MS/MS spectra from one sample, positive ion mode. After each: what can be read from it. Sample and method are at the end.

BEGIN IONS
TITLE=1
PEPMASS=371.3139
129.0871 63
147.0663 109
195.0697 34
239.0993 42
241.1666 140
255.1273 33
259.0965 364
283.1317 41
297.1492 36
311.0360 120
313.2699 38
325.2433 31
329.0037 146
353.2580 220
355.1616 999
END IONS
Composition C22H43O4+; not identified further. A better scan would help confirm this. Some main peaks are unassigned, so the spectrum may be mixed. It comes off at 81.6 min.

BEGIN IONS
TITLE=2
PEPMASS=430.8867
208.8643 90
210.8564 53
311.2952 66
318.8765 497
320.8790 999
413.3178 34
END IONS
Likely inorganic or metal-containing ion. A better scan would help confirm this. It comes off at 81.6 min.

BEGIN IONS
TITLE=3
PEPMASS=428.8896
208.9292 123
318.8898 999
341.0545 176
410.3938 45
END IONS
Likely inorganic or metal-containing ion. It comes off at 81.8 min.

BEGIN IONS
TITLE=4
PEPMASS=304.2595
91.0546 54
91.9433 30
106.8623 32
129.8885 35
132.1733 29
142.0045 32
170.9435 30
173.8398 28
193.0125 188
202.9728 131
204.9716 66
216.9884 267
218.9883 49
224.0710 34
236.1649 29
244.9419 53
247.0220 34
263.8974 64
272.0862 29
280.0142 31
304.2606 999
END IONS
Composition C18H35NNaO+; not identified further. This ion alone may not settle the call. It comes off at 81.8 min.

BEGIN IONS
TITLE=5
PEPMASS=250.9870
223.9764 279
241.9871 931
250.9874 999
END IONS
Likely inorganic or metal-containing ion. It comes off at 81.8 min.

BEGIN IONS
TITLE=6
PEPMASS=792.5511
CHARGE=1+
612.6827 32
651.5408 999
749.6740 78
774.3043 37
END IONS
Composition C45H79NO8P+; not identified further. It comes off at 82.1 min.

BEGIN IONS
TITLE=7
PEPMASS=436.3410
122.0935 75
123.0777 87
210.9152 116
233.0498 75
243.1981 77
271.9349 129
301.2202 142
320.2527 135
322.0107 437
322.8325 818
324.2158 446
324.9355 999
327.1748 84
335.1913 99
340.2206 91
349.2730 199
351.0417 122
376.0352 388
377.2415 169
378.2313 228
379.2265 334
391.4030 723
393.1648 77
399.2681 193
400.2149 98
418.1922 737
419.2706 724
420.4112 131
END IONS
Tentative composition C26H46NO4+. Some main peaks are unassigned, so the spectrum may be mixed. It comes off at 82.1 min.

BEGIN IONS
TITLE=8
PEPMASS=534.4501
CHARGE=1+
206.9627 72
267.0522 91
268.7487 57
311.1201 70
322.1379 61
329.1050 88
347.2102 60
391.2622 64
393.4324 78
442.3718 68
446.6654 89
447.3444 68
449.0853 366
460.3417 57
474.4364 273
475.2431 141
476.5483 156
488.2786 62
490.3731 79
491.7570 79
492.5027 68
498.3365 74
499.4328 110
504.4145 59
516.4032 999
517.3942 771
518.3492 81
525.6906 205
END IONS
Tentative composition C33H60NO4+. Some main peaks are unassigned, so the spectrum may be mixed. It comes off at 82.2 min.

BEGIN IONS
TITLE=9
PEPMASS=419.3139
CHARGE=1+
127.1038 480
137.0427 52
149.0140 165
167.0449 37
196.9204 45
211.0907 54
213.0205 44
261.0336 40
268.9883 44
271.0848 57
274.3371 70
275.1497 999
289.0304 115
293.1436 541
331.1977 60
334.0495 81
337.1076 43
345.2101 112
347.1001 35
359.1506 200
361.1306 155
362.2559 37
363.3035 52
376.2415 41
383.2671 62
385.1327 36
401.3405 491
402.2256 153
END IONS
Tentative composition C26H43O4+. A better scan would help confirm this. Some main peaks are unassigned, so the spectrum may be mixed. It comes off at 82.2 min.

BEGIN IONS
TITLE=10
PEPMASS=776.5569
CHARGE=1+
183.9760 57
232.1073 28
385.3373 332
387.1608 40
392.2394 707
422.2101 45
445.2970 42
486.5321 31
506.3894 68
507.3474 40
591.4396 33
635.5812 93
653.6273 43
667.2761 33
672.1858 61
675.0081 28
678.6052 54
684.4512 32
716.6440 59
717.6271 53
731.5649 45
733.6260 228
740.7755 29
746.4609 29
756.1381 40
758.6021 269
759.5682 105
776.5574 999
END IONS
Tentative composition C45H79NO7P+. A better scan would help confirm this. It comes off at 82.2 min.

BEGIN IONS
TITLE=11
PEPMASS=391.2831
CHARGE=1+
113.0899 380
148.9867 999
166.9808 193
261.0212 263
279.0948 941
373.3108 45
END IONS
Tentative composition C24H39O4+. A better scan would help confirm this. Some main peaks are unassigned, so the spectrum may be mixed. It comes off at 82.3 min.

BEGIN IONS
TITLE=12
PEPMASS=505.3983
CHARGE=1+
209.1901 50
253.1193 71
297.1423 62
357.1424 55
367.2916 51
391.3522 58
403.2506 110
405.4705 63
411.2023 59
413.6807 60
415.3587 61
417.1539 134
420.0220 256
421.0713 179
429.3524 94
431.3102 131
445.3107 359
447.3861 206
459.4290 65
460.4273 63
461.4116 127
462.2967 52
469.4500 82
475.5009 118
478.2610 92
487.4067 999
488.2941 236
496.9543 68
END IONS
Tentative composition C30H53N2O4+. A better scan would help confirm this. Some main peaks are unassigned, so the spectrum may be mixed. It comes off at 82.3 min.

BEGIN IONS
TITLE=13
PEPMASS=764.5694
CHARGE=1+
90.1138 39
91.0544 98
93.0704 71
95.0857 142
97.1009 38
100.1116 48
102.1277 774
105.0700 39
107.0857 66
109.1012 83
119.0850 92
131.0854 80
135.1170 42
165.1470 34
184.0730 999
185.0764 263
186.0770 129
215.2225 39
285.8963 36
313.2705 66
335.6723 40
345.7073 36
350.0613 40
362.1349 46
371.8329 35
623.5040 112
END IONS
By mass alone: 131.0854 C10H11+, 119.0850 C9H11+, 109.1012 C8H13+, 107.0857 C8H11+, 102.1277 C6H16N+, 95.0857 C7H11+, 93.0704 C7H9+, 91.0544 C7H7+. It comes off at 82.4 min.

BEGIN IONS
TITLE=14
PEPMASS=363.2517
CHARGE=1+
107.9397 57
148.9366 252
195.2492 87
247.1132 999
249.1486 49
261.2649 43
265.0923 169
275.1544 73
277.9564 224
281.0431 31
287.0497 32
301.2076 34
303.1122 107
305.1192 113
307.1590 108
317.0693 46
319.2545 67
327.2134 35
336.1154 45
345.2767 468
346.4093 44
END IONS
Tentative composition C22H35O4+. A better scan would help confirm this. Some main peaks are unassigned, so the spectrum may be mixed. It comes off at 82.4 min.

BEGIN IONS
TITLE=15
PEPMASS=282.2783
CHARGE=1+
95.0855 110 C7H11+ (C11H25NO lost)
97.0648 45 C6H9O+ (C12H27N lost)
97.1011 159 C7H13+ (C11H23NO lost)
100.0756 75 C5H10NO+ (C13H26 lost)
107.0855 41 C8H11+ (C10H25NO lost)
109.1011 91 C8H13+ (C10H23NO lost)
111.0803 53 C7H11O+ (C11H25N lost)
111.1168 110 C8H15+ (C10H21NO lost)
114.0912 122 C6H12NO+ (C12H24 lost)
121.1011 87 C9H13+ (C9H23NO lost)
123.1166 56 C9H15+ (C9H21NO lost)
125.0960 53 C8H13O+ (C10H23N lost)
128.1068 105 C7H14NO+ (C11H22 lost)
135.1167 130 C10H15+ (C8H21NO lost)
139.1115 50 C9H15O+ (C9H21N lost)
142.1223 67 C8H16NO+ (C10H20 lost)
149.1323 116 C11H17+ (C7H19NO lost)
153.1272 41 C10H17O+ (C8H19N lost)
156.1381 53 C9H18NO+ (C9H18 lost)
163.1478 78
170.1537 43 C10H20NO+ (C8H16 lost)
177.1635 56
184.1693 41 C11H22NO+ (C7H14 lost)
191.1792 46
198.1849 38 C12H24NO+ (C6H12 lost)
247.2417 375 C18H31+ (H2O + NH3 lost)
265.2522 336 C18H33O+ (NH3 lost)
282.2788 999 C18H36NO+ precursor
END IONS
A weak lead: FA 18:1 amide, C18H35NO, [M+H]+. It comes off at 82.4 min.

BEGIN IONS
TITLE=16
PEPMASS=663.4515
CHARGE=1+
439.2028 133 C26H32O4P+
495.2649 999 C30H40O4P+ (C12H24 lost)
551.3281 653 C34H48O4P+ (C8H16 lost)
607.3905 169 C38H56O4P+ (C4H8 lost)
END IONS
Likely Tris(2,4-di-tert-butylphenyl)phosphate, CC(C)(C)c1ccc(OP(=O)(Oc2ccc(C(C)(C)C)cc2C(C)(C)C)Oc2ccc(C(C)(C)C)cc2C(C)(C)C)c(C(C)(C)C)c1 (C42H63O4P, [M+H]+). It comes off at 82.4 min.
Candidates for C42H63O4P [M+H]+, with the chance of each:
- Tris(2,4-di-tert-butylphenyl)phosphate, CC(C)(C)c1ccc(OP(=O)(Oc2ccc(C(C)(C)C)cc2C(C)(C)C)Oc2ccc(C(C)(C)C)cc2C(C)(C)C)c(C(C)(C)C)c1 80%
- tris(3,5-ditert-butylphenyl) phosphate, CC(C)(C)c1cc(OP(=O)(Oc2cc(C(C)(C)C)cc(C(C)(C)C)c2)Oc2cc(C(C)(C)C)cc(C(C)(C)C)c2)cc(C(C)(C)C)c1 4%
- other 16%

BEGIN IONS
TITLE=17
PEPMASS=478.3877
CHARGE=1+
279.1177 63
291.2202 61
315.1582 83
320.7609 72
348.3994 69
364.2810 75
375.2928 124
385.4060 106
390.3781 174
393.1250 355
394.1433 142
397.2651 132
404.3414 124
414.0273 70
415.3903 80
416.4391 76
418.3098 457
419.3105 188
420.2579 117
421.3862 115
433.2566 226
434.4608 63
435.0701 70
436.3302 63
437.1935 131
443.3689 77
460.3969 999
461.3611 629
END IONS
Tentative composition C29H52NO4+. It comes off at 82.5 min.

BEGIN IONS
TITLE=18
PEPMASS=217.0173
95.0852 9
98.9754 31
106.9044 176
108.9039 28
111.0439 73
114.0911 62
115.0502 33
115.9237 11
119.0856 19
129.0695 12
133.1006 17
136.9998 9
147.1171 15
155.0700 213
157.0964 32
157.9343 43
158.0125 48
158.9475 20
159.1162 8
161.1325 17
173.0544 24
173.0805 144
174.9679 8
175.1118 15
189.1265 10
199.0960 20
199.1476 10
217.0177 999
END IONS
By mass alone: 111.0439 C6H7O2+. It comes off at 82.5 min.

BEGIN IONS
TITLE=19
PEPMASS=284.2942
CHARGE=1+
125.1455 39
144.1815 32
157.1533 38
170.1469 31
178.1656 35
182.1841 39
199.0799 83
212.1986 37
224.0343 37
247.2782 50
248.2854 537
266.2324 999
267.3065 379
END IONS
Tentative composition C18H38NO+. It comes off at 82.6 min.

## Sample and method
Species: Mus musculus
Mass spectrometer: LTQ Orbitrap Velos
Study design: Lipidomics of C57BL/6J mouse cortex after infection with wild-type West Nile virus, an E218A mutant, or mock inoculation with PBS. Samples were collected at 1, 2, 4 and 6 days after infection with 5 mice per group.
Sample: extract: MPLEx chloroform/methanol, lipid phase; material: brain cortex; time: 1 days; method: LC-MS/MS lipidomics, positive mode, C18 150 mm; treatment: West Nile virus E218A mutant; strain: C57BL/6J
Dataset: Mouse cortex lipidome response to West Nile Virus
